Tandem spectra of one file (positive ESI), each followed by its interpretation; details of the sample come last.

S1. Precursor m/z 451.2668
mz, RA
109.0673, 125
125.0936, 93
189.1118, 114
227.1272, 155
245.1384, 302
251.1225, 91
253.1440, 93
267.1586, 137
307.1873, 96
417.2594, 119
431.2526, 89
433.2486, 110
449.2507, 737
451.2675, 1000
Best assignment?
Not annotated. It comes off at 4.6 min.

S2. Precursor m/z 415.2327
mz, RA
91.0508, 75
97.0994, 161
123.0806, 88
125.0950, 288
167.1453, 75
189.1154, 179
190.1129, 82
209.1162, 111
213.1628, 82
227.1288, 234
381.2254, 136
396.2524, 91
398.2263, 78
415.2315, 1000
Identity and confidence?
Best ion formula, uncertain: C21H35O8+. May be an in-source fragment. It comes off at 4.6 min.

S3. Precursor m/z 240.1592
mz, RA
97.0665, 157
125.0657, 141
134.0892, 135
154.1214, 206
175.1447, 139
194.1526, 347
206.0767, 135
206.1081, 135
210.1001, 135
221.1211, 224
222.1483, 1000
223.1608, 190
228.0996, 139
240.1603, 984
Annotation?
Ion formula C13H22NO3+; adduct and structure open. Much of the strong signal is not assigned to this ion. It comes off at 4.6 min.

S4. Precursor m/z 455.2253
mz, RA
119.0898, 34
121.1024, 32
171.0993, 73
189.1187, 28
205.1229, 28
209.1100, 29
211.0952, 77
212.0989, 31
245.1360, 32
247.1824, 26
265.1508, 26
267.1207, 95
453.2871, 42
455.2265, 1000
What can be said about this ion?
Ion formula C21H36NaO9+; adduct and structure open. Another ion of the same compound would help confirm this. It comes off at 4.6 min.

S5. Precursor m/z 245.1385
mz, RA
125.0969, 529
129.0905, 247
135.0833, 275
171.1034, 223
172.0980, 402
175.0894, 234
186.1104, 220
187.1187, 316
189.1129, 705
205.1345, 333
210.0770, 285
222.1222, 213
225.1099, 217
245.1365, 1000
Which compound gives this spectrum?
Best ion formula, uncertain: C12H21O5+. Much of the strong signal is not assigned to this ion. It comes off at 4.6 min.

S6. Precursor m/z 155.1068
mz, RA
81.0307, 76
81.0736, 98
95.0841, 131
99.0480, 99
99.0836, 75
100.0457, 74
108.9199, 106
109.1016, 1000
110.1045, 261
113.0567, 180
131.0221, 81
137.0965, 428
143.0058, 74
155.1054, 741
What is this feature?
Ion C9H15O2+, likely [M+H]+ of C9H14O2; structure open. A better scan would help confirm this. Estimated probability 0.75. It comes off at 4.7 min.
Candidates for C9H14O2 [M+H]+, with the chance of each: 16% 5-pentyl-3H-furan-2-one, CCCCCC1=CCC(=O)O1; 4% 6-hydroxy-4-methylbicyclo[2.2.2]octan-2-one, CC12CCC(C(=O)C1)C(O)C2; 80% something else
Peaks: m/z 109.1016 C8H13+ (CH2O2 lost); m/z 137.0965 C9H13O+ (H2O lost); m/z 155.1054 precursor

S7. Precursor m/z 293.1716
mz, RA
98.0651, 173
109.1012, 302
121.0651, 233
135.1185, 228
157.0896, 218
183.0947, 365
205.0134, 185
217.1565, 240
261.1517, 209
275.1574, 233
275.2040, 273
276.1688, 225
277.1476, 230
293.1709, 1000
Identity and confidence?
Best ion formula, uncertain: C15H26NaO4+. A better scan would help confirm this. Much of the strong signal is not assigned to this ion. It comes off at 4.7 min.

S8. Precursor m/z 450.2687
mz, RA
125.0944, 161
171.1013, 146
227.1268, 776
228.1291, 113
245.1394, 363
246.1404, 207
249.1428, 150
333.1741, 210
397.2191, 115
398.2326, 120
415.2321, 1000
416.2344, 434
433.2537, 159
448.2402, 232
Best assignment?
Best ion formula, uncertain: C21H40NO9+. It comes off at 4.7 min.
Peaks: m/z 171.1013 C9H15O3+; m/z 227.1268 C12H19O4+; m/z 245.1394 C12H21O5+; m/z 246.1404 C19H18+•; m/z 415.2321 C21H35O8+ (H2O + NH3 lost)

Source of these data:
Listed for the study as a whole: Homo sapiens, environmental samples
Mass spectrometer: maXis
Preparation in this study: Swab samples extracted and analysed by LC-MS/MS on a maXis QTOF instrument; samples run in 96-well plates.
Material: house floor surface
Study: Amazon skin and environmental samples
Keywords: Amazon, skin, environment
